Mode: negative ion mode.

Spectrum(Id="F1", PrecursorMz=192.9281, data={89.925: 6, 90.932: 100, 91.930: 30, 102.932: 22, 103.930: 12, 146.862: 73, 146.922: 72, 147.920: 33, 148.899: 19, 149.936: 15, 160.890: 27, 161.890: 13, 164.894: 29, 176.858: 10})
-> Likely inorganic or metal-containing ion. Retention time: 28.9 min. Collision energy 21.5.

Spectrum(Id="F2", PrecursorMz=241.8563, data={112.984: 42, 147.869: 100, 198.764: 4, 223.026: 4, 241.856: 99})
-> Likely inorganic or metal-containing ion. This scan alone may not settle the call. Retention time: 29.0 min. Collision energy 21.5.

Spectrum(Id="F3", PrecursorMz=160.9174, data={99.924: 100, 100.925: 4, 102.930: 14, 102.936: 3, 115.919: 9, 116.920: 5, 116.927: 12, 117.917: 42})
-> Likely inorganic or metal-containing ion. The spectrum may be mixed. Retention time: 28.9 min. Collision energy 21.5.

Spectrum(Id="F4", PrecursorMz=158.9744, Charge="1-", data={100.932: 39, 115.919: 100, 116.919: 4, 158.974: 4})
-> Likely inorganic or metal-containing ion. Retention time: 29.0 min. Collision energy 21.5.

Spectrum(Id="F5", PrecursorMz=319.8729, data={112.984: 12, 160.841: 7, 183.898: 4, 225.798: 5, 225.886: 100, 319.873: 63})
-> Likely inorganic or metal-containing ion. Retention time: 29.0 min. Collision energy 21.5.

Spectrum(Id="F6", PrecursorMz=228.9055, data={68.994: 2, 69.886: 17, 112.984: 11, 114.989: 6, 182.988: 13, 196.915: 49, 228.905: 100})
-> Likely inorganic or metal-containing ion. Retention time: 28.9 min. Collision energy 21.5.

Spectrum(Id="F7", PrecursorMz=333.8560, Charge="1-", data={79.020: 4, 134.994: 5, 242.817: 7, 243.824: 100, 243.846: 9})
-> Likely inorganic or metal-containing ion. This scan alone may not settle the call. Retention time: 29.0 min. Collision energy 21.5.

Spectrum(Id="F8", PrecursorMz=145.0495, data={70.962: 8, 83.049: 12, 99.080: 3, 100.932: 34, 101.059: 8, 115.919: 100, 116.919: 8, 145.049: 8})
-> Likely inorganic or metal-containing ion. The spectrum may be mixed. Retention time: 29.0 min. Collision energy 21.5.

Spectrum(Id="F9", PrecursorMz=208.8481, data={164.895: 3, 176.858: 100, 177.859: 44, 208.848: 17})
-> Likely inorganic or metal-containing ion. Retention time: 29.0 min. Collision energy 21.5.

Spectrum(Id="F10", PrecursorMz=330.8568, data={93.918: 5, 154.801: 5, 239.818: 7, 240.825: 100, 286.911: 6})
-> Likely inorganic or metal-containing ion. Retention time: 28.9 min. Collision energy 21.5.

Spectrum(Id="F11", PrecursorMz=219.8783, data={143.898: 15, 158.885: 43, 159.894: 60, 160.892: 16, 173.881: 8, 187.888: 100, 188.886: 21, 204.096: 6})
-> Likely inorganic or metal-containing ion. Retention time: 28.9 min. Collision energy 21.5.

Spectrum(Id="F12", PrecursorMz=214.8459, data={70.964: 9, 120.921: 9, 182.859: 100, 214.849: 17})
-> Likely inorganic or metal-containing ion. This scan alone may not settle the call. The spectrum may be mixed. Retention time: 29.0 min. Collision energy 21.5.

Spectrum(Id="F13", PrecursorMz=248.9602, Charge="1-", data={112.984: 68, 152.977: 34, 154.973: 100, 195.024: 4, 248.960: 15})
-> Likely inorganic or metal-containing ion. Retention time: 29.0 min. Collision energy 21.5.

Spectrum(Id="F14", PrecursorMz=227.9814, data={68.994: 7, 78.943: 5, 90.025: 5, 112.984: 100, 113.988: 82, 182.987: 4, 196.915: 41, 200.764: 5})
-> Likely inorganic or metal-containing ion. Retention time: 29.0 min. Collision energy 21.5.

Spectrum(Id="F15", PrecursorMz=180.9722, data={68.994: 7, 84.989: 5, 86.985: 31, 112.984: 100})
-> Likely inorganic or metal-containing ion. Retention time: 29.0 min. Collision energy 21.5.

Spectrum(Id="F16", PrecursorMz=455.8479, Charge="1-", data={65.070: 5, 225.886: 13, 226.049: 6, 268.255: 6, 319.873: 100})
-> Likely inorganic or metal-containing ion. Retention time: 29.0 min. Collision energy 21.5.

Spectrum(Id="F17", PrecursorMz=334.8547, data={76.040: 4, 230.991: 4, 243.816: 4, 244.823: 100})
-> Likely inorganic or metal-containing ion. This scan alone may not settle the call. Retention time: 29.0 min. Collision energy 21.5.

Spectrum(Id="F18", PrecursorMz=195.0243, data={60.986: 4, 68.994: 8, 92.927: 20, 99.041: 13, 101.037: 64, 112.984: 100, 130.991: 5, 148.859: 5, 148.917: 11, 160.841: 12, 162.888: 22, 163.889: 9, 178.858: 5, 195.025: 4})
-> Likely inorganic or metal-containing ion. The spectrum may be mixed. Retention time: 29.0 min. Collision energy 21.5.

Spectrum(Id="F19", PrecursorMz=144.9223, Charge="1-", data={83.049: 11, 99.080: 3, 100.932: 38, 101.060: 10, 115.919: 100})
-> Likely inorganic or metal-containing ion. Retention time: 28.9 min. Collision energy 21.5.

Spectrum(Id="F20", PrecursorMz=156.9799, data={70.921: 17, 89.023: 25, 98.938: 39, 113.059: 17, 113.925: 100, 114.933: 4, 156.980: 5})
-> Likely inorganic or metal-containing ion. Retention time: 29.0 min. Collision energy 21.5.

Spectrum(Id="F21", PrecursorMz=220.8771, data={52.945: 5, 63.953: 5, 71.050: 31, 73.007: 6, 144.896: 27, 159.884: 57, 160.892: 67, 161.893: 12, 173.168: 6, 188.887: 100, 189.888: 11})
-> Likely inorganic or metal-containing ion. Retention time: 28.9 min. Collision energy 21.5.

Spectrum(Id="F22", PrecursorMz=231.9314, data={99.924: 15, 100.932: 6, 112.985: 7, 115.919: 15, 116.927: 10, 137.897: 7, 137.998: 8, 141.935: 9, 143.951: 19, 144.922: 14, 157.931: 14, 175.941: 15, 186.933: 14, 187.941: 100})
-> Likely inorganic or metal-containing ion. Retention time: 28.9 min. Collision energy 21.5.

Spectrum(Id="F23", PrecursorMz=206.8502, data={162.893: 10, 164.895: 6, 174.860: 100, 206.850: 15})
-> Likely inorganic or metal-containing ion. Retention time: 29.0 min. Collision energy 21.5.

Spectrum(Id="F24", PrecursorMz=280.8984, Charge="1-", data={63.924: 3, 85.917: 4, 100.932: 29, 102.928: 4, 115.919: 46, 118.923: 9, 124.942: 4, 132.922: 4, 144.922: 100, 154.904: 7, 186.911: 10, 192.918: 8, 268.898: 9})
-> Likely inorganic or metal-containing ion. Retention time: 28.9 min. Collision energy 21.5.

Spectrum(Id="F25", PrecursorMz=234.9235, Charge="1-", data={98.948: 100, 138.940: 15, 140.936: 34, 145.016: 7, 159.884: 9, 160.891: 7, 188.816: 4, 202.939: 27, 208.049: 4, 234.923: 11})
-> Likely inorganic or metal-containing ion. Retention time: 29.0 min. Collision energy 21.5.

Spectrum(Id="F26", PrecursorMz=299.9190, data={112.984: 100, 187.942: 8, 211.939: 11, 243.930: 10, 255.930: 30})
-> Likely inorganic or metal-containing ion. Retention time: 28.9 min. Collision energy 21.5.

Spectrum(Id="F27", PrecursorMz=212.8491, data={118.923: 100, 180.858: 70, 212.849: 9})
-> Likely inorganic or metal-containing ion. The spectrum may be mixed. Retention time: 29.0 min. Collision energy 21.5.

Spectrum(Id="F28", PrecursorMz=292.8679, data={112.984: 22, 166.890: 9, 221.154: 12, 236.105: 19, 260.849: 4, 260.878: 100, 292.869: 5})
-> Likely inorganic or metal-containing ion. Retention time: 28.9 min. Collision energy 21.5.

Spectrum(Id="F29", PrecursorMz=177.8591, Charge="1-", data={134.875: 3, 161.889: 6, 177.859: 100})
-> Likely inorganic or metal-containing ion. This scan alone may not settle the call. Retention time: 29.0 min. Collision energy 21.5.

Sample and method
Organism or sample type: Solanum lycopersicum
Instrument: Thermo Q Exactive Plus Orbitrap
Study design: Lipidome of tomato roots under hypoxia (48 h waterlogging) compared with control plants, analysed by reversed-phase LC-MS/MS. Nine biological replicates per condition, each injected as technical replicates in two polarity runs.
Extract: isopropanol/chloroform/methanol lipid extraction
Treatment: hypoxia (48 h waterlogging)
Strain: Moneymaker
Material: roots
Method: C30 reversed phase, negative mode
Project: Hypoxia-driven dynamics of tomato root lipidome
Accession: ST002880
